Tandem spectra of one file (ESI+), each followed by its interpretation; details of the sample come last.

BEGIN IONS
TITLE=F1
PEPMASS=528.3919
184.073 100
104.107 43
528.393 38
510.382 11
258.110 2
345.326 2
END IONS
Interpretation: Losses from the precursor: H2O to 510.382. Small ions: 104.107 C5H14NO+. Possible markers: 104.107 (choline). RT = 466 s

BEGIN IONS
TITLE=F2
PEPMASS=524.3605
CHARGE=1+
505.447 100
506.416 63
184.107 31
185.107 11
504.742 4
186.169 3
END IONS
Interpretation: Ion formula C26H53NO7P+; adduct and structure open. The selected precursor is its M+2 isotope peak. RT = 468 s

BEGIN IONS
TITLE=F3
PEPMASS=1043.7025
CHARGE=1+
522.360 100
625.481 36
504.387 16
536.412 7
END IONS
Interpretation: Best ion formula, uncertain: C52H105N2O14P2+. A better scan would help confirm this. Some main peaks are unassigned, so the spectrum may be mixed. RT = 471 s

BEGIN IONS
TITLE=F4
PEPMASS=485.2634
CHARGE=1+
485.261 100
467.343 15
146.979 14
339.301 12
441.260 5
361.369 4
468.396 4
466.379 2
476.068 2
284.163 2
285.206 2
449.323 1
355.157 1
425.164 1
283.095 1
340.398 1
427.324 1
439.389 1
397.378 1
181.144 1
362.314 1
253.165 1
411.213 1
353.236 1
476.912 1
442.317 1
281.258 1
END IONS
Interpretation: Ion formula C23H43NaO7P+; adduct and structure open. A better scan would help confirm this. RT = 471 s

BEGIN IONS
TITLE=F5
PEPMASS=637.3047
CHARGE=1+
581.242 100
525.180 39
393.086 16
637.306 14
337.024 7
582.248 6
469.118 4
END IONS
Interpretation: Best ion formula, uncertain: C33H51O8P2+. This ion alone may not settle the call. Estimated probability 0.55. RT = 473 s.
Peak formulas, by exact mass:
- m/z 337.024 C11H15O8P2+
- m/z 393.086 C15H23O8P2+
- m/z 469.118 C21H27O8P2+
- m/z 525.180 C25H35O8P2+
- m/z 581.242 C29H43O8P2+ loss of C4H8
- m/z 637.306 precursor

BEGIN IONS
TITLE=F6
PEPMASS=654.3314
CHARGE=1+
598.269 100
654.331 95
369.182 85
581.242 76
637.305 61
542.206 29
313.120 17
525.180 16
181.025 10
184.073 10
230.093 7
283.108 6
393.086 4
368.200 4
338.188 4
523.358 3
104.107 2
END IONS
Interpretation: Best ion formula, uncertain: C33H54NO8P2+. A better scan would help confirm this. Estimated probability 0.74. RT = 474 s.
Peak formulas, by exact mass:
- m/z 181.025 C5H10O5P+
- m/z 184.073 C5H15NO4P+
- m/z 230.093 C10H17NO3P+
- m/z 283.108 C14H20O4P+
- m/z 313.120 C15H22O5P+
- m/z 369.182 C19H30O5P+
- m/z 393.086 C15H23O8P2+
- m/z 525.180 C25H35O8P2+
- m/z 542.206 C25H38NO8P2+
- m/z 581.242 C29H43O8P2+ loss of C4H11N
- m/z 598.269 C29H46NO8P2+ loss of C4H8
- m/z 637.305 C33H51O8P2+ loss of NH3
- m/z 654.331 precursor

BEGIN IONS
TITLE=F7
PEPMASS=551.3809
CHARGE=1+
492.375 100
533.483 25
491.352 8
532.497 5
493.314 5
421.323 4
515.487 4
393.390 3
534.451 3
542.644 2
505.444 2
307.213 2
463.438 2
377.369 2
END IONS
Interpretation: Best ion formula, uncertain: C32H52N2NaO4+. This ion alone may not settle the call. RT = 476 s

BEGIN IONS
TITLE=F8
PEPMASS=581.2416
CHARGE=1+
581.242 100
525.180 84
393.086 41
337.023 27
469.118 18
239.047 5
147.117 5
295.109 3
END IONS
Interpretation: Formula candidates: C29H43O8P2+ (100% of fragment height). Losses from the precursor: C4H8 to 525.180. Small ions: 147.117 C11H15+. RT = 479 s

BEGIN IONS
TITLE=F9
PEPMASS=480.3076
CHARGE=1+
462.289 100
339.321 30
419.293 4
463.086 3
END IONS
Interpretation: Best ion formula, uncertain: C23H47NO7P+. A better scan would help confirm this. Some main peaks are unassigned, so the spectrum may be mixed. RT = 482 s

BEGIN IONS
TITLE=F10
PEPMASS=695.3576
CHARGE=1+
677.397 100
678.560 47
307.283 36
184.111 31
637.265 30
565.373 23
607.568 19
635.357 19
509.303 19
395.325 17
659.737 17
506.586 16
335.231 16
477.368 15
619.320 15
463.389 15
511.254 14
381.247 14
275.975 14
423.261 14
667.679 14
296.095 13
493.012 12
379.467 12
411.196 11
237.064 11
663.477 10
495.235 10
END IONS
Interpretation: Best ion formula, uncertain: C35H57N2O8P2+. This ion alone may not settle the call. RT = 484 s

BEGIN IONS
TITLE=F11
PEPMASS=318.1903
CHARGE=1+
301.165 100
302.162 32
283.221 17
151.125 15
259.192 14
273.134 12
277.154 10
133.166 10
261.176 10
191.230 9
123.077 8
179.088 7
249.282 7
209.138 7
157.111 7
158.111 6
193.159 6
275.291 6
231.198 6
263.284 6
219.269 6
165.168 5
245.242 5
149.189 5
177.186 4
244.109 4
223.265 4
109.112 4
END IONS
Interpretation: Likely formula C15H24O6 ([M+NH4]+, ion C15H28NO6+). A better scan would help confirm this. Estimated probability 0.87. RT = 490 s.
Peak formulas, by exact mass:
- m/z 193.159 C13H21O+
- m/z 209.138 C9H21O5+
- m/z 273.134 C13H21O6+ loss of C2H7N
- m/z 301.165 C15H25O6+ loss of NH3

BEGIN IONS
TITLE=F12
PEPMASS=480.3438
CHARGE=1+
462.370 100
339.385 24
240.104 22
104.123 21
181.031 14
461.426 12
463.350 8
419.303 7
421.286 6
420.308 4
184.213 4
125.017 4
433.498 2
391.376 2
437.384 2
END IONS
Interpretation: Best ion formula, uncertain: C24H51NO6P+. RT = 493 s

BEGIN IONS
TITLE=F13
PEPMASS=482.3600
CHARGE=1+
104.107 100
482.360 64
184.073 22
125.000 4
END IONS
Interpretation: Likely the lipid LPC O-16:0 (C24H52NO6P, [M+H]+). Estimated probability 0.84. RT = 495 s.
Peak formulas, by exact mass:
- m/z 104.107 C5H14NO+
- m/z 125.000 C2H6O4P+
- m/z 184.073 C5H15NO4P+
- m/z 482.360 precursor

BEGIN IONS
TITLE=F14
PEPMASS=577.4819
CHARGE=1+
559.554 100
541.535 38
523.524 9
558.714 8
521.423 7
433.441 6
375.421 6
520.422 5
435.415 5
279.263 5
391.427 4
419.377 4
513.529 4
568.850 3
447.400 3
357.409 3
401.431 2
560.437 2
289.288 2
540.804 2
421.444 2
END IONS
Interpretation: Ion formula C36H65O5+; adduct and structure open. A better scan would help confirm this. Some main peaks are unassigned, so the spectrum may be mixed. RT = 508 s

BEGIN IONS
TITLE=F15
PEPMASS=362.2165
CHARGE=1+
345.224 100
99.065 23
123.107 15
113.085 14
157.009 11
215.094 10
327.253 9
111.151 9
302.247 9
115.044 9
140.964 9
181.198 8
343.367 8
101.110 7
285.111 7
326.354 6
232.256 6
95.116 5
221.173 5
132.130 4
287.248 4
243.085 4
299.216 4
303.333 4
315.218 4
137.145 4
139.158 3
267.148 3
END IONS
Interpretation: Ion formula C17H32NO7+; adduct and structure open. A better scan would help confirm this. RT = 514 s

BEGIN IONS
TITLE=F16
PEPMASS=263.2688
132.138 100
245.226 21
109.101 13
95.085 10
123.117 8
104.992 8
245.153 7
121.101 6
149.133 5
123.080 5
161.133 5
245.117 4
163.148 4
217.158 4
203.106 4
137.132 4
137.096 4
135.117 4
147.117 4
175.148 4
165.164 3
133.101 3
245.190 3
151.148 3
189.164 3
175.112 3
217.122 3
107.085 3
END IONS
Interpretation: Best ion formula, uncertain: C14H35N2O2+. Estimated probability 0.74. RT = 516 s.
Peak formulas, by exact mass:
- m/z 95.085 C7H11+
- m/z 109.101 C8H13+
- m/z 121.101 C9H13+
- m/z 123.117 C9H15+
- m/z 132.138 C7H18NO+

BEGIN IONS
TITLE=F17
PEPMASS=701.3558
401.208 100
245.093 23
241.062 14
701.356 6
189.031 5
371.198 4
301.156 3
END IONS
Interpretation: Best ion formula, uncertain: C35H59O10P2+. Estimated probability 0.75. RT = 519 s.
Peak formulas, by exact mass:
- m/z 189.031 C7H10O4P+
- m/z 241.062 C11H14O4P+
- m/z 245.093 C11H18O4P+
- m/z 401.208 C20H34O6P+
- m/z 701.356 precursor

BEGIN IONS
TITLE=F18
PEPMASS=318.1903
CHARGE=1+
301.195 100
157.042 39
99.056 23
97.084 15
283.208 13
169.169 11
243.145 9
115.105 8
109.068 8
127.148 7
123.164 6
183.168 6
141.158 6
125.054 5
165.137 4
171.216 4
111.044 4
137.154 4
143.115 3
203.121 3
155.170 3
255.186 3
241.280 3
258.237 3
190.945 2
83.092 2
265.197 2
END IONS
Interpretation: Ion formula C15H28NO6+; adduct and structure open. A better scan would help confirm this. Some main peaks are unassigned, so the spectrum may be mixed. RT = 524 s

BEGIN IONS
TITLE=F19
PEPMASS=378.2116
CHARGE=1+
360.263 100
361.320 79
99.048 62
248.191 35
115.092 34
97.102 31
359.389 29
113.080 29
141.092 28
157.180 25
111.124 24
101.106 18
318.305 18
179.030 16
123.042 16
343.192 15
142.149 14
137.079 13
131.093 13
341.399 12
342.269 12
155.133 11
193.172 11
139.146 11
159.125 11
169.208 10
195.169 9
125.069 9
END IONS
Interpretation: Best ion formula, uncertain: C17H32NO8+. A better scan would help confirm this. Some main peaks are unassigned, so the spectrum may be mixed. RT = 527 s

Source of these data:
Instrument: LTQ Velos ETD
Run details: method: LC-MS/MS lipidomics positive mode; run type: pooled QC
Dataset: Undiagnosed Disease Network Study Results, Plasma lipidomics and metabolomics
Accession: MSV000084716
